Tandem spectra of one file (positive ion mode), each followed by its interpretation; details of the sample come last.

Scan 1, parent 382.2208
strong (>30%): 198.1121 [C10H16NO3+]
medium (5-30%): 55.0544 [C4H7+] 69.0698 [C5H9+] 95.0854 [C7H11+] 97.1011 [C7H13+] 113.0958 [C7H13O+] 121.1010 123.0801 [C8H11O+] 140.0703 [C7H10NO2+] 141.0907 [C8H13O2+] 142.0859 [C7H12NO2+] 151.0725 153.0903 [C9H13O2+] 165.1271 [C11H17O+] 167.1064 [C10H15O2+] 185.1170 [C10H17O3+] 199.1154 264.1593 [C15H22NO3+] 365.1378 367.1707
weak (<5%): 238.1434 [C13H20NO3+] 313.0826
Annotation: Tentative composition C20H32NO6+. RT = 3.2 min

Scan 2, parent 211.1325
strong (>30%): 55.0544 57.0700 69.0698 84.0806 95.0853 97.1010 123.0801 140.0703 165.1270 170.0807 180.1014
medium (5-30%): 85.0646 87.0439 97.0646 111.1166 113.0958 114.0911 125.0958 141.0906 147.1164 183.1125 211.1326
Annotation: Losses from the precursor: CH2O2 to 165.1270, CH2O2 + H2O to 147.1164. Fragments with one fitting formula: 165.1270 C11H17O+, 147.1164 C11H15+, 141.0906 C8H13O2+, 140.0703 C7H10NO2+, 125.0958 C8H13O+, 123.0801 C8H11O+, 113.0958 C7H13O+, 111.1166 C8H15+, 97.1010 C7H13+, 97.0646 C6H9O+, 95.0853 C7H11+, 87.0439 C4H7O2+, 85.0646 C5H9O+, 69.0698 C5H9+, 57.0700 C4H9+, 55.0544 C4H7+. No confident formula. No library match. RT = 3.2 min

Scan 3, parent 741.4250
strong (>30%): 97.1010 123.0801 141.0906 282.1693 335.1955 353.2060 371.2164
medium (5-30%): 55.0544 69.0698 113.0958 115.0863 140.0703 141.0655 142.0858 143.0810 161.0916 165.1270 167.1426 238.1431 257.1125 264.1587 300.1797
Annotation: Fragments with one fitting formula: 167.1426 C11H19O+, 165.1270 C11H17O+, 161.0916 C6H13N2O3+, 143.0810 C6H11N2O2+, 142.0858 C7H12NO2+, 141.0906 C8H13O2+, 141.0655 C6H9N2O2+, 140.0703 C7H10NO2+, 123.0801 C8H11O+, 115.0863 C5H11N2O+, 113.0958 C7H13O+, 97.1010 C7H13+, 69.0698 C5H9+, 55.0544 C4H7+. Formula candidates: C36H61N4O12+ 0.09. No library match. RT = 3.2 min

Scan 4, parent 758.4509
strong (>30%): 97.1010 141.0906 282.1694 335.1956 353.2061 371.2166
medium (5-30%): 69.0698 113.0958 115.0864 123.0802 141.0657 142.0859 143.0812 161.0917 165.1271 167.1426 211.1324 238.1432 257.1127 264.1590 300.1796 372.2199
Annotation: Fragments with one fitting formula: 167.1426 C11H19O+, 165.1271 C11H17O+, 161.0917 C6H13N2O3+, 143.0812 C6H11N2O2+, 142.0859 C7H12NO2+, 141.0906 C8H13O2+, 141.0657 C6H9N2O2+, 123.0802 C8H11O+, 115.0864 C5H11N2O+, 113.0958 C7H13O+, 97.1010 C7H13+, 69.0698 C5H9+. No confident formula. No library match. RT = 3.2 min

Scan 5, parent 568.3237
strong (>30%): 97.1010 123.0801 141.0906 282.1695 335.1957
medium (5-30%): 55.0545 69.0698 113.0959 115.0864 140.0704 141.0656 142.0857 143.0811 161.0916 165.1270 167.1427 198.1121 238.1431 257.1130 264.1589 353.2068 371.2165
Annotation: Fragments with one fitting formula: 167.1427 C11H19O+, 165.1270 C11H17O+, 161.0916 C6H13N2O3+, 143.0811 C6H11N2O2+, 142.0857 C7H12NO2+, 141.0906 C8H13O2+, 141.0656 C6H9N2O2+, 140.0704 C7H10NO2+, 123.0801 C8H11O+, 115.0864 C5H11N2O+, 113.0959 C7H13O+, 97.1010 C7H13+, 69.0698 C5H9+, 55.0545 C4H7+. No confident formula. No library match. RT = 3.2 min

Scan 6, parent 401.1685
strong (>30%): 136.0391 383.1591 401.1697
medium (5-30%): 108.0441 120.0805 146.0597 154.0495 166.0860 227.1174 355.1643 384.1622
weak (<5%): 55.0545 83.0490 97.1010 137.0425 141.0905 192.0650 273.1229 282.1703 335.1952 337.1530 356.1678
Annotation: Losses from the precursor: H2O to 383.1591, CH2O2 to 355.1643. Formula candidates: C21H25N2O6+ 0.66. If right, neutral C21H24N2O6, [M+H]+. Assuming C21H25N2O6+: peaks explained: 383.1591 C21H23N2O5+, 355.1643 C20H23N2O4+, 337.1530 C20H21N2O3+, 273.1229 C15H17N2O3+, 227.1174 C14H15N2O+, 192.0650 C10H10NO3+, 166.0860 C9H12NO2+, 154.0495 C7H8NO3+, 146.0597 C9H8NO+, 141.0905 C8H13O2+, 136.0391 C7H6NO2+, 120.0805 C8H10N+, 108.0441 C6H6NO+, 97.1010 C7H13+, 83.0490 C5H7O+, 55.0545 C4H7+. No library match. RT = 3.2 min

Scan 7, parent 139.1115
strong (>30%): 81.0698 [C6H9+ (loss of C3H6O)] 93.0697 [C7H9+ (loss of C2H6O)] 97.0646 [C6H9O+ (loss of C3H6)] 121.0282 121.1009 139.1115 [C9H15O+ precursor]
medium (5-30%): 55.0181 [C3H3O+ (loss of C6H12)] 55.0545 [C4H7+ (loss of C5H8O)] 57.0336 [C3H5O+ (loss of C6H10)] 67.0542 [C5H7+ (loss of C4H8O)] 69.0698 [C5H9+ (loss of C4H6O)] 71.0491 [C4H7O+ (loss of C5H8)] 79.0541 [C6H7+ (loss of C3H8O)] 83.0490 [C5H7O+ (loss of C4H8)] 95.0126 95.0490 [C6H7O+ (loss of C3H8)] 95.0853 [C7H11+ (loss of C2H4O)] 111.0438 111.0802 [C7H11O+ (loss of C2H4)] 121.0646
weak (<5%): 65.0385 [C5H5+ (loss of C4H10O)] 69.0335 [C4H5O+ (loss of C5H10)]
Annotation: C9H15O+; most likely C9H14O as [M+H]+. No structure assigned. RT = 3.2 min

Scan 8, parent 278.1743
strong (>30%): 278.1744 [C16H24NO3+ precursor]
medium (5-30%): 67.0542 [C5H7+] 81.0697 [C6H9+] 86.0598 [C4H8NO+] 95.0853 [C7H11+] 109.1010 [C8H13+] 140.0340 [C6H6NO3+] 154.0497 [C7H8NO3+] 205.1334 215.0695 233.0802 233.1289 243.0648 261.0755
weak (<5%): 69.0698 [C5H9+] 93.0698 [C7H9+] 107.0853 [C8H11+] 121.1010 123.1165 [C9H15+] 149.0230 [C8H5O3+] 182.0807 [C9H12NO3+ (loss of C7H12)] 208.0963 [C11H14NO3+ (loss of C5H10)]
Annotation: C16H24NO3+; most likely C16H23NO3 as [M+H]+. No structure assigned. RT = 3.2 min.
Candidates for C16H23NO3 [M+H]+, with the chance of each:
  Cordypyridone B, C=CC1(C)CC(C)CC(C)C1c1c(O)ccn(O)c1=O, p=0.11
  CC1CC(C)C2c3c(ccn(O)c3=O)OC(C)C2(C)C1, p=0.07
  C=CCC1CC(C)CC(C)C1c1c(O)ccn(O)c1=O, p=0.03
  other, p=0.79

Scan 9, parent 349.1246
strong (>30%): 151.0724 [C7H12NaO2+] 165.0880 [C8H14NaO2+] 349.1246 [C16H22NaO7+ precursor]
medium (5-30%): 109.0282 [C6H5O2+] 137.0231 [C7H5O3+] 167.0336 [C8H7O4+] 169.0492 [C8H9O4+] 195.0986 [C9H16NaO3+] 243.0985 [C13H16NaO3+] 287.0881 [C14H16NaO5+ (loss of C2H6O2)] 317.0985 [C15H18NaO6+ (loss of CH4O)] 319.1142 [C15H20NaO6+ (loss of CH2O)]
weak (<5%): 125.0595 [C7H9O2+] 139.0389 [C7H7O3+] 183.0987 [C8H16NaO3+] 215.1034 [C12H16NaO2+] 259.0936 [C13H16NaO4+ (loss of C3H6O3)] 275.1248 [C14H20NaO4+ (loss of C2H2O3)] 289.1036 [C14H18NaO5+ (loss of C2H4O2)]
Annotation: Tentative composition C16H22NaO7+. Another ion of the same compound would help confirm this. RT = 3.3 min

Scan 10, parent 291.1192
strong (>30%): 291.1199 [C14H20NaO5+ precursor]
medium (5-30%): 81.0334 [C5H5O+] 81.0697 [C6H9+] 95.0853 [C7H11+] 123.0802 [C8H11O+] 187.0387 193.0492 [C10H9O4+ (loss of C4H11NaO)] 203.0697 [C12H11O3+ (loss of C2H9NaO2)] 245.0794 247.0961 273.0753
weak (<5%): 93.0698 [C7H9+] 105.0698 [C8H9+] 121.1008 123.0438 [C7H7O2+] 145.1009 [C11H13+] 167.0336 [C8H7O4+] 177.0541 [C10H9O3+] 205.0497 219.1738 231.0643 273.1122
Annotation: Tentative composition C14H20NaO5+. This scan alone may not settle the call. RT = 3.3 min

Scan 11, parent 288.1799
strong (>30%): 81.0697 [C6H9+] 113.0595 [C6H9O2+] 175.0781 205.1069 [C9H17O5+ (loss of C5H9N)] 225.1118 [C12H17O4+ (loss of C2H9NO)]
medium (5-30%): 55.0545 [C4H7+] 67.0542 [C5H7+] 79.0541 [C6H7+] 93.0697 [C7H9+] 119.0852 [C9H11+] 121.1010 123.1164 [C9H15+] 147.0800 [C10H11O+] 149.0958 [C10H13O+] 165.0906 167.1065 [C10H15O2+] 183.1012 [C10H15O3+] 185.1167 [C10H17O3+] 196.1014 206.1074 243.1053 288.1819 [C14H26NO5+ precursor]
Annotation: Tentative composition C14H26NO5+. RT = 3.3 min

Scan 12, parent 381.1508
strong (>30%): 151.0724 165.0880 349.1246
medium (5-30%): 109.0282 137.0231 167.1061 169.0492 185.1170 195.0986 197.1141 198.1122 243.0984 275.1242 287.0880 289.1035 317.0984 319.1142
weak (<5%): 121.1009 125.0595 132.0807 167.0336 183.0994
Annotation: Losses from the precursor: CH4O to 349.1246. Fragments with one fitting formula: 169.0492 C8H9O4+, 109.0282 C6H5O2+. Formula candidates: C17H26NaO8+ 0.19. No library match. RT = 3.3 min

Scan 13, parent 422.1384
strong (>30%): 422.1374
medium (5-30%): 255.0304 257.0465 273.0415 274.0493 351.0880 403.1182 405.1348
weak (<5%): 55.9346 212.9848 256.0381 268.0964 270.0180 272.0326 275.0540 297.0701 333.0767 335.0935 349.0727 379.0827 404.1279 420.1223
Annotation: Probably not a sample metabolite as such: iron adduct ion, FeC17H33NO5Cl+. RT = 3.3 min

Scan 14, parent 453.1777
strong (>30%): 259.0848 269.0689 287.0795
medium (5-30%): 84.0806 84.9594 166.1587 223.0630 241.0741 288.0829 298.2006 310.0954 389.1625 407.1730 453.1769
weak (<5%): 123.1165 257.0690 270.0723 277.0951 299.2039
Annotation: Losses from the precursor: CH2O2 to 407.1730, CH2O2 + H2O to 389.1625. Fragments with one fitting formula: 166.1587 C11H20N+, 84.0806 C5H10N+. No confident formula. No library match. RT = 3.3 min

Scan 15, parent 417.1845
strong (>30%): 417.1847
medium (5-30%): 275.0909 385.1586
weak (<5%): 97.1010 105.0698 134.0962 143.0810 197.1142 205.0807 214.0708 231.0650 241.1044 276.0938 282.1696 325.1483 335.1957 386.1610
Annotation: Losses from the precursor: CH4O to 385.1586. Fragments with one fitting formula: 134.0962 C9H12N+, 97.1010 C7H13+. No confident formula. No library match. RT = 3.3 min

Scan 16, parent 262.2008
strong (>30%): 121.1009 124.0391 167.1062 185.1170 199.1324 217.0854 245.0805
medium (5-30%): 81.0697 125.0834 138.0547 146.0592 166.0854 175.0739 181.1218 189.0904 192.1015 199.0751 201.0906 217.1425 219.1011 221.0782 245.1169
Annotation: C13H28NO4+; most likely C13H24O4 as [M+NH4]+. No structure assigned. RT = 3.4 min

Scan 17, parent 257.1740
strong (>30%): 81.0697 [C6H9+] 93.0698 [C7H9+] 95.0854 [C7H11+] 119.0853 [C9H11+] 133.1009 [C10H13+] 135.1166 [C10H15+] 155.0335 175.1478 [C13H19+ (loss of CH6O4)] 195.1376 [C12H19O2+ (loss of C2H6O2)] 197.0805 221.1532 [C14H21O2+ (loss of 2 H2O)]
medium (5-30%): 85.0282 [C4H5O2+] 107.0854 [C8H11+] 137.0958 [C9H13O+] 140.0703 141.0655 145.1010 [C11H13+] 153.1270 [C10H17O+] 163.1114 [C11H15O+ (loss of C3H10O3)] 177.1271 [C12H17O+ (loss of C2H8O3)] 203.1427 [C14H19O+ (loss of 3 H2O)] 239.1637 [C14H23O3+ (loss of H2O)]
Annotation: C14H25O4+; most likely C14H24O4 as [M+H]+. No structure assigned. RT = 3.4 min

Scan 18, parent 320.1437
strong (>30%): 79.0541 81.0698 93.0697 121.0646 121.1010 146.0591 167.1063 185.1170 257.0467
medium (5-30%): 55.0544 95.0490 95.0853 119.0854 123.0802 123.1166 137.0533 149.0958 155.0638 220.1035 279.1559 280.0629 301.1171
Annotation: Fragments with one fitting formula: 149.0958 C10H13O+, 123.1166 C9H15+, 123.0802 C8H11O+, 121.0646 C8H9O+, 119.0854 C9H11+, 95.0853 C7H11+, 95.0490 C6H7O+, 93.0697 C7H9+, 81.0698 C6H9+, 79.0541 C6H7+, 55.0544 C4H7+. No confident formula. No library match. RT = 3.4 min

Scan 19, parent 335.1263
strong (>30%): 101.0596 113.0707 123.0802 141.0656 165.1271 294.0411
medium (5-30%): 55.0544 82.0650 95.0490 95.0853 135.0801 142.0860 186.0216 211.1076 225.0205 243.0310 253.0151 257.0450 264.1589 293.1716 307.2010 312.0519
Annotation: Fragments with one fitting formula: 165.1271 C11H17O+, 142.0860 C7H12NO2+, 141.0656 C6H9N2O2+, 135.0801 C9H11O+, 123.0802 C8H11O+, 113.0707 C5H9N2O+, 101.0596 C5H9O2+, 95.0853 C7H11+, 95.0490 C6H7O+, 82.0650 C5H8N+, 55.0544 C4H7+. Formula candidates: C13H23N2O6S+ 0.27; C16H20ClN4O2+ 0.17. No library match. RT = 3.4 min

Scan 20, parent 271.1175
strong (>30%): 121.1010 167.1063 [C10H15O2+]
medium (5-30%): 67.0542 [C5H7+] 79.0541 [C6H7+] 81.0697 [C6H9+] 93.0697 [C7H9+] 95.0854 [C7H11+] 109.1010 [C8H13+] 111.0438 [C6H7O2+] 123.1166 [C9H15+] 125.0595 [C7H9O2+] 149.0595 [C9H9O2+] 149.0958 [C10H13O+] 235.1688 247.0915
weak (<5%): 69.0699 [C5H9+] 107.0853 [C8H11+] 122.1042 139.1115 [C9H15O+] 168.1098 217.1587 253.1800
Annotation: Tentative composition C13H19O6+. RT = 3.4 min

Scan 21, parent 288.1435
strong (>30%): 113.0594 [C6H9O2+] 121.1009 167.1063 [C10H15O2+] 235.1688 253.1795
medium (5-30%): 71.0490 [C4H7O+] 81.0697 [C6H9+] 93.0697 [C7H9+] 95.0853 [C7H11+] 105.0697 [C8H9+] 107.0853 [C8H11+] 109.1010 [C8H13+] 119.0853 [C9H11+] 135.1167 [C10H15+] 145.1008 [C11H13+] 147.1165 [C11H15+] 149.0959 [C10H13O+] 153.1270 [C10H17O+] 217.1580 243.0648 270.1694 271.1155
Annotation: Tentative composition C13H22NO6+. RT = 3.5 min

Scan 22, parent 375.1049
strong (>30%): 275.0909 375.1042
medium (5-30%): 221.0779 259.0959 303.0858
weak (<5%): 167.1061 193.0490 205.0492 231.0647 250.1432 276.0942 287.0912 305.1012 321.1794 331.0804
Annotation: Formula candidates: C17H20NaO8+ 0.12. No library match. RT = 3.5 min

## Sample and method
Sample origin: Alternaria
MS platform: Q Exactive
Preparation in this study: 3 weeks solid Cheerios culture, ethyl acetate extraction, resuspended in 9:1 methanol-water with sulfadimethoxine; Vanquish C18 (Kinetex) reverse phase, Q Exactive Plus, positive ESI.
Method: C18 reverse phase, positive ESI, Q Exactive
Material: fungal culture extract
Time: 3 weeks
Extract: ethyl acetate
Project: Chemical and Genetic Fungal Diversity
Keywords: LCMS, ALTERNARIA
